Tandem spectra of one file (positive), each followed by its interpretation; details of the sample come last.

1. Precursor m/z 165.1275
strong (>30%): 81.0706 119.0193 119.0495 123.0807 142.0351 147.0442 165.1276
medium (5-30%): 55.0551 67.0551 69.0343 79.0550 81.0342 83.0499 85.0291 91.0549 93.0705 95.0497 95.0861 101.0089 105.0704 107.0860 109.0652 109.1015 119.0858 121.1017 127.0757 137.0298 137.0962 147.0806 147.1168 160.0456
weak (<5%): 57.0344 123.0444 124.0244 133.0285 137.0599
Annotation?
Ion formula C11H17O+; adduct and structure open. CE 27.5.

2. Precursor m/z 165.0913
strong (>30%): 105.0704 [C8H9+ (C2H4O2 lost)] 124.0522 [C7H8O2+•] 133.0650 [C9H9O+ (CH4O lost)] 137.0599 [C8H9O2+ (C2H4 lost)] 147.0442
medium (5-30%): 79.0550 [C6H7+ (C4H6O2 lost)] 91.0548 [C7H7+ (C3H6O2 lost)] 103.0546 [C8H7+ (C2H6O2 lost)] 109.0289 [C6H5O2+ (C4H8 lost)] 119.0194 119.0496 [C8H7O+ (C2H6O lost)] 142.0351 165.0912 [C10H13O2+ precursor]
weak (<5%): 55.0188 69.0343 81.0344 81.0707 95.0498 [C6H7O+ (C4H6O lost)] 101.0088 109.0654 [C7H9O+ (C3H4O lost)] 119.0862 122.0367
Identity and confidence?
C10H13O2+; most likely C10H12O2 as [M+H]+. No structure assigned. CE 27.5.
Ranked candidates: Isoeugenol, CC=Cc1ccc(O)c(OC)c1 as [M+H]+, p=13% | 2-methoxy-5-[(E)-prop-1-enyl]phenol, CC=Cc1ccc(OC)c(O)c1 as [M+H]+, p=4% | 4-(1-hydroxypropyl)-2-methoxyphenol, CCC(O)c1ccc(O)c(OC)c1 as [M+H-H2O]+, p=3% | not listed, p=80%

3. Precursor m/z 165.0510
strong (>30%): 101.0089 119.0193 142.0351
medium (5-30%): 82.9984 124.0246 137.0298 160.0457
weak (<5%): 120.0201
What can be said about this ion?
Probably not a sample metabolite as such: magnesium adduct ion, MgC6H9N2O2+. CE 27.5.

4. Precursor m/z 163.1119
strong (>30%): 163.1119 [C11H15O+ precursor]
medium (5-30%): 69.0344 [C4H5O+ (C7H10 lost)] 79.0550 [C6H7+ (C5H8O lost)] 81.0706 [C6H9+ (C5H6O lost)] 91.0549 [C7H7+ (C4H8O lost)] 93.0705 [C7H9+ (C4H6O lost)] 103.0547 [C8H7+ (C3H8O lost)] 105.0704 [C8H9+ (C3H6O lost)] 107.0860 [C8H11+ (C3H4O lost)] 117.0702 [C9H9+ (C2H6O lost)] 121.1015 [C9H13+ (C2H2O lost)] 131.0494 135.0443 135.1169 [C10H15+ (CO lost)] 145.1013 [C11H13+ (H2O lost)]
weak (<5%): 53.0395 [C4H5+] 55.0186 [C3H3O+] 55.0552 [C4H7+] 67.0551 [C5H7+ (C6H8O lost)] 69.0705 77.0394 81.0341 83.0498 [C5H7O+ (C6H8 lost)] 89.0391 [C7H5+ (C4H10O lost)] 95.0496 [C6H7O+ (C5H8 lost)] 105.0452 107.0498 [C7H7O+ (C4H8 lost)] 109.0652 [C7H9O+ (C4H6 lost)] 117.0339 119.0858 [C9H11+ (C2H4O lost)] 121.0653 [C8H9O+ (C3H6 lost)] 130.0779 [C10H10+•] 133.0285 135.0807 [C9H11O+ (C2H4 lost)] 145.0285 148.0885
What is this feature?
Ion formula C11H15O+; adduct and structure open. CE 27.5.
Ranked candidates for C11H16O2 [M+H-H2O]+: Dihydroactinidiolide, CC1(C)CCCC2(C)OC(=O)C=C12, p=4% | 3-hydroxy-3,7-dimethyl-2,3a,4,7a-tetrahydro-1H-inden-5-one, CC1=CC(=O)CC2C1CCC2(C)O, p=4% | CCC(O)C=CC=CC=CC(C)=O (in silico), p=3% | not listed, p=89%

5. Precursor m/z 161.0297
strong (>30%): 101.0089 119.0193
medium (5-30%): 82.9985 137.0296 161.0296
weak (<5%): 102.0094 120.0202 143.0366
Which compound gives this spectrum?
Probably not a sample metabolite as such: magnesium adduct ion, MgC4H9O5+. CE 27.5.

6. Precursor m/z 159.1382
strong (>30%): 67.0551 [C5H7+ (C4H12O2 lost)] 71.0499 [C4H7O+ (C5H12O lost)] 81.0706 [C6H9+ (C3H10O2 lost)] 98.9759 116.9862
medium (5-30%): 55.0551 [C4H7+] 56.9657 57.0708 [C4H9+] 69.0707 [C5H9+ (C4H10O2 lost)] 79.0550 [C6H7+ (C3H12O2 lost)] 85.0655 [C5H9O+ (C4H10O lost)] 95.0861 [C7H11+ (C2H8O2 lost)] 123.1172 [C9H15+ (2 H2O lost)] 131.0857 134.9967 141.0184 141.1275 [C9H17O+ (H2O lost)]
weak (<5%): 71.9527 76.9337 83.0862 91.0545 99.0447 99.0809 99.9791 113.0238 117.0701 117.9599 117.9898 131.0493 140.0017 141.0912
Annotation?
Ion formula probably C9H19O2+. The call may need more than this one scan. CE 27.5.
Ranked candidates for C9H18O2 [M+H]+: 9-hydroxynonan-2-one, CC(=O)CCCCCCCO, p=8% | 2-cyclohexylpropane-1,3-diol, OCC(CO)C1CCCCC1, p=3% | not listed, p=89%

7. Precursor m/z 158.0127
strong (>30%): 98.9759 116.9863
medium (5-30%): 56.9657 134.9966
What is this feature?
Probably not a sample metabolite as such: calcium adduct ion, CaC4H8NO3+. CE 27.5.

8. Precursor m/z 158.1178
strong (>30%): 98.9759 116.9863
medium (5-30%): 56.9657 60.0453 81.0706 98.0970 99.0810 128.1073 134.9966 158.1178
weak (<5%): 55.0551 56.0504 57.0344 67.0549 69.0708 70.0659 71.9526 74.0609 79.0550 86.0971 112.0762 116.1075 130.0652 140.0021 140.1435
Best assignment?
C8H16NO2+; most likely C8H15NO2 as [M+H]+. No structure assigned. Much of the strong signal is not assigned to this ion. CE 27.5.

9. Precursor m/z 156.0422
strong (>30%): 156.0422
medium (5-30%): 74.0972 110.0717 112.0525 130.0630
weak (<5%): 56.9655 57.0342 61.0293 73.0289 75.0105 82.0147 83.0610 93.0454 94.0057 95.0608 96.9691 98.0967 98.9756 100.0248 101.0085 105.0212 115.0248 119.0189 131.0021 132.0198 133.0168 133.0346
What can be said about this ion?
Mass differences fit CO2 to 112.0525. Fragments with one fitting formula: 93.0454 C5H5N2+, 57.0342 C3H5O+. CE 27.5.

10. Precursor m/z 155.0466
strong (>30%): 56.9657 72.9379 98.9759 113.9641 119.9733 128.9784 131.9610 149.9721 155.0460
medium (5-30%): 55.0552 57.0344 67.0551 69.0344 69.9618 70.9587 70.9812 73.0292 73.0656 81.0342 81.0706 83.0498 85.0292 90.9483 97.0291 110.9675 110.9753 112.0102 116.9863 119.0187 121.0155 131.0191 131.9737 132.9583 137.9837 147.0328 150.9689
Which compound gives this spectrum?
Fragments with one fitting formula: 97.0291 C5H5O2+, 85.0292 C4H5O2+, 83.0498 C5H7O+, 81.0342 C5H5O+, 73.0656 C4H9O+, 73.0292 C3H5O2+, 69.0344 C4H5O+, 67.0551 C5H7+. CE 27.5.

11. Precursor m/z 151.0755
strong (>30%): 105.0704 [C8H9+ (CH2O2 lost)] 133.0650 [C9H9O+ (H2O lost)]
medium (5-30%): 67.0551 [C5H7+ (C4H4O2 lost)] 79.0550 [C6H7+ (C3H4O2 lost)] 81.0706 [C6H9+ (C3H2O2 lost)] 91.0548 [C7H7+ (C2H4O2 lost)] 93.0705 [C7H9+ (C2H2O2 lost)] 95.0498 [C6H7O+ (C3H4O lost)] 95.0860 [C7H11+ (C2O2 lost)] 107.0860 [C8H11+ (CO2 lost)] 109.0652 [C7H9O+ (C2H2O lost)] 109.1015 123.1170 133.1014 151.0755 [C9H11O2+ precursor]
weak (<5%): 53.0395 55.0187 55.0551 69.0344 103.0548 [C8H7+ (CH4O2 lost)] 115.0545 123.0805
What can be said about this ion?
Ion formula probably C9H11O2+. The call may need more than this one scan. CE 27.5.

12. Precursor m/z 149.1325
strong (>30%): 65.0394 [C5H5+ (C6H12 lost)] 79.0549 [C6H7+ (C5H10 lost)] 91.0548 [C7H7+ (C4H10 lost)] 93.0705 [C7H9+ (C4H8 lost)] 103.0548 105.0703 [C8H9+ (C3H8 lost)] 107.0860 [C8H11+ (C3H6 lost)] 121.0288 121.0651 121.1015 [C9H13+ (C2H4 lost)] 131.0494 149.1328 [C11H17+ precursor]
medium (5-30%): 53.0394 [C4H5+ (C7H12 lost)] 55.0188 55.0552 [C4H7+ (C7H10 lost)] 67.0550 [C5H7+ (C6H10 lost)] 69.0706 [C5H9+ (C6H8 lost)] 78.0472 81.0706 [C6H9+ (C5H8 lost)] 89.0391 93.0341 95.0496 95.0861 [C7H11+ (C4H6 lost)] 106.0418 107.0500 108.0449 109.0651 111.0445 117.0338 119.0859 [C9H11+ (C2H6 lost)] 121.0398 131.0859 134.0364
weak (<5%): 69.0342 98.0367 116.0625
Best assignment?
Ion formula C11H17+; adduct and structure open. CE 27.5.

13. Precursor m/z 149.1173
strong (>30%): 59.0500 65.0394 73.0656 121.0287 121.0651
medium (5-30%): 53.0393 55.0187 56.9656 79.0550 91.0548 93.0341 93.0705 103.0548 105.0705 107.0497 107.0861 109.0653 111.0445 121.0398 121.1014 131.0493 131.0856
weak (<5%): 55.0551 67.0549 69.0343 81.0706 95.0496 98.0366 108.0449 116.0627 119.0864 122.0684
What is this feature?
C7H17O3+; most likely C7H16O3 as [M+H]+. No structure assigned. CE 27.5.

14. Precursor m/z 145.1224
strong (>30%): 67.0551 [C5H7+ (C3H10O2 lost)] 71.0500 [C4H7O+ (C4H10O lost)] 85.0654 [C5H9O+ (C3H8O lost)] 99.0446 109.1016 [C8H13+ (2 H2O lost)] 127.1120 [C8H15O+ (H2O lost)]
medium (5-30%): 53.0393 [C4H5+ (C4H12O2 lost)] 55.0551 [C4H7+ (C4H10O2 lost)] 57.0342 [C3H5O+ (C5H12O lost)] 81.0340 81.0706 [C6H9+ (C2H8O2 lost)] 83.0863 [C6H11+ (C2H6O2 lost)] 85.0292 91.0548 105.0704 117.0703 127.0392 130.0782
weak (<5%): 55.0187 [C3H3O+ (C5H14O lost)] 57.0708 71.0134 79.0550 79.9226 100.0762 115.0547 139.0401 145.1221 [C8H17O2+ precursor]
Best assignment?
C8H17O2+; most likely C8H16O2 as [M+H]+. No structure assigned. CE 27.5.
Ranked candidates for C8H16O2 [M+H]+: 5-Hydroxy-4-octanone, CCCC(=O)C(O)CCC, p=17% | 3-Hydroxyoctan-2-one, CCCCCC(O)C(C)=O, p=4% | 3-hydroxy-2,2,6-trimethyltetrahydropyran, CC1CCC(O)C(C)(C)O1, p=4% | not listed, p=75%

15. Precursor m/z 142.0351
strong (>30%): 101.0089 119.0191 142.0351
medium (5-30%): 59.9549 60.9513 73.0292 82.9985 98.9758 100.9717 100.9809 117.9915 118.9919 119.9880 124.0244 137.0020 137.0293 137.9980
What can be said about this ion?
Mass differences fit H2O to 124.0244. Fragments with one fitting formula: 73.0292 C3H5O2+. CE 27.5.

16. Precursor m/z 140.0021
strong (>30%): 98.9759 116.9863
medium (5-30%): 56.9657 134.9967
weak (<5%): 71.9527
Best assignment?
Reads as inorganic or metal-containing ion. CE 27.5.

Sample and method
Study organism: Salix chienii
Instrument: Q Exactive
Dataset: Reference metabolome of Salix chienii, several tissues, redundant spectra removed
